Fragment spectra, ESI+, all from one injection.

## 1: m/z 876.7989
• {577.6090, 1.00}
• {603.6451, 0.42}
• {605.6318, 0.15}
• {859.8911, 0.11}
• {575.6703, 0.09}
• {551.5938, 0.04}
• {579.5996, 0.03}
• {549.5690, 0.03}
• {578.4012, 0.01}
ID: Tentative composition C55H106NO6+. Retention time: 28.3 min.

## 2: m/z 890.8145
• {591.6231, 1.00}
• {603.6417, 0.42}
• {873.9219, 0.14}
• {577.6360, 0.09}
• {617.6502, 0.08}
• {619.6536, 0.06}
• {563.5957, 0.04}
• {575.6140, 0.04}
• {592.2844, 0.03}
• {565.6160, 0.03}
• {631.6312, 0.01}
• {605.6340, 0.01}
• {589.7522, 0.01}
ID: The ion is C56H108NO6+. A better scan would help confirm this. Retention time: 28.4 min.

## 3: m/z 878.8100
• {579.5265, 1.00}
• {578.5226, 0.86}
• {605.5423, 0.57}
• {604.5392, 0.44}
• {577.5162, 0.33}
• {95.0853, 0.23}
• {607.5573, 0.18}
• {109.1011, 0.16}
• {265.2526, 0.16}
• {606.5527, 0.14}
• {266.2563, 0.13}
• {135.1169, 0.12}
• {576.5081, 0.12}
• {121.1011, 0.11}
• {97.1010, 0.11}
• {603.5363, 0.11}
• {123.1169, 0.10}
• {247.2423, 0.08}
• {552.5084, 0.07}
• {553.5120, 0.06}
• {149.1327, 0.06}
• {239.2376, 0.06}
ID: Tentative composition C55H106NO6+. The selected precursor is its M+2 isotope peak. Retention time: 28.4 min.

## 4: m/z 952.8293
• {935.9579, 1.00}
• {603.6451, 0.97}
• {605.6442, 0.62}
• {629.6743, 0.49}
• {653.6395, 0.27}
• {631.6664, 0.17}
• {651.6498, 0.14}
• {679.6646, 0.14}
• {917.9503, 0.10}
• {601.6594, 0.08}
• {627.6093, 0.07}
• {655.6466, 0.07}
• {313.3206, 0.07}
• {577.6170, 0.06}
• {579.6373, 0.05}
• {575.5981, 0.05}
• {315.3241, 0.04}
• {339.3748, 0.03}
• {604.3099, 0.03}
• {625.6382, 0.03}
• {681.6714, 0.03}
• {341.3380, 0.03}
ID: Tentative composition C61H110NO6+. A better scan would help confirm this. Retention time: 28.3 min.

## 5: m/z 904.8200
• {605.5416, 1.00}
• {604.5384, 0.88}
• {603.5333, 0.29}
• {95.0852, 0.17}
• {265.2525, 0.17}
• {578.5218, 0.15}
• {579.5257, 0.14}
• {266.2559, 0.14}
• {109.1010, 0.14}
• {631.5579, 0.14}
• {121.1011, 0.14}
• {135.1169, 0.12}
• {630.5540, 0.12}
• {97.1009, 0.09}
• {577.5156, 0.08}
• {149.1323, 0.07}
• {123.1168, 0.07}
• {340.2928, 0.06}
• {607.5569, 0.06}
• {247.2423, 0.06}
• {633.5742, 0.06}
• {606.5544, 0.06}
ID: The ion is C57H108NO6+. The selected precursor is its M+2 isotope peak. Retention time: 28.3 min.

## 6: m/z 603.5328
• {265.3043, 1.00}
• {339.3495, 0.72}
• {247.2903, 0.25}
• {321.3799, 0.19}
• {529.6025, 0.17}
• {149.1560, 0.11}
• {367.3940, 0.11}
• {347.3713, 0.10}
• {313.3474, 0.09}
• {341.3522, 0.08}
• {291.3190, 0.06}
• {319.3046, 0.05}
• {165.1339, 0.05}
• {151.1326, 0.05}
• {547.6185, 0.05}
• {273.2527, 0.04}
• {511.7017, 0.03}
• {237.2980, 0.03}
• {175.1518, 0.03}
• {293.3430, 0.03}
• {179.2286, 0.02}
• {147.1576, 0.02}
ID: Tentative composition C39H71O4+. Some main peaks are unassigned, so the spectrum may be mixed. Retention time: 28.4 min.

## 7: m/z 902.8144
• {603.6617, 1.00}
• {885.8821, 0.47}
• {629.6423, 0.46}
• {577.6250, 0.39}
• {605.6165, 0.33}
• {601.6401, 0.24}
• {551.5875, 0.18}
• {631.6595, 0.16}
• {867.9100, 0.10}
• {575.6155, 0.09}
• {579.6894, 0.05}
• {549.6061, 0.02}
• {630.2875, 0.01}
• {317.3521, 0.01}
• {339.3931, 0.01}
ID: The ion is C57H108NO6+. Retention time: 28.4 min.

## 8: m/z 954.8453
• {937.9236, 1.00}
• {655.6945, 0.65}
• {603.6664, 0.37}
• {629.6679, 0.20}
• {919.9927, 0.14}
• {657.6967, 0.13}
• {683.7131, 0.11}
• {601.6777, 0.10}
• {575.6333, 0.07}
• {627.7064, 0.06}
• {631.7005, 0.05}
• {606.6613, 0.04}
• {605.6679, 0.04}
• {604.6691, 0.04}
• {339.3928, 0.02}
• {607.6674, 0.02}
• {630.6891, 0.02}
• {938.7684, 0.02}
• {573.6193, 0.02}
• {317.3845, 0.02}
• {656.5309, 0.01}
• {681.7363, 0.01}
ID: Tentative composition C61H112NO6+. A better scan would help confirm this. Retention time: 28.3 min.

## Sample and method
Organism: Homo sapiens
Acquired on: LTQ Orbitrap Velos
Material: hepatocarcinoma cell line cells
Time: 48 h
Extract: chloroform/methanol lipid phase (MPLEx)
Method: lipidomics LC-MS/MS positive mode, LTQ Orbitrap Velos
Treatment: mock infection (no virus)
Title: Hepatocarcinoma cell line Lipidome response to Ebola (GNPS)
Tags: omics, lipidomics, Ebola
